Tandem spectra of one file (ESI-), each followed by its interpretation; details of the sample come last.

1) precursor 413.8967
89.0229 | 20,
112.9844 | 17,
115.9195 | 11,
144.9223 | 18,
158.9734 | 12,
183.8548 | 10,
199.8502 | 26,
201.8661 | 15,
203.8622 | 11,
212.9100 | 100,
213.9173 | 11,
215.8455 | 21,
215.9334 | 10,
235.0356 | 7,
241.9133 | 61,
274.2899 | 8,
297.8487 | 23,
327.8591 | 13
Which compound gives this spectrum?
Reads as inorganic or metal-containing ion. Confidence 0.80. RT 30.8 min. CE 21.5.

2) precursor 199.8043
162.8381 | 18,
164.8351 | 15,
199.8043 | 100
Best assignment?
Reads as inorganic or metal-containing ion. A better scan would help confirm this. Confidence 0.78. RT 30.8 min. CE 21.5.

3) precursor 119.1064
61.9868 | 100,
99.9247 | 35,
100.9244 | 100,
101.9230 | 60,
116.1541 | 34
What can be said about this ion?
Reads as inorganic or metal-containing ion. Confidence 0.80. The spectrum may be mixed. RT 30.8 min. CE 21.5.

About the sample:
Source: Solanum lycopersicum
Instrument: Thermo Q Exactive Plus Orbitrap
Preparation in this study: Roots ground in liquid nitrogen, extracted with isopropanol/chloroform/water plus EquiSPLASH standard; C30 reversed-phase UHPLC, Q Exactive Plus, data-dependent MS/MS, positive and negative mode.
Sample metadata: strain: Moneymaker; material: roots; extract: isopropanol/chloroform/methanol lipid extraction; treatment: hypoxia (48 h waterlogging); method: C30 reversed phase, negative mode
Data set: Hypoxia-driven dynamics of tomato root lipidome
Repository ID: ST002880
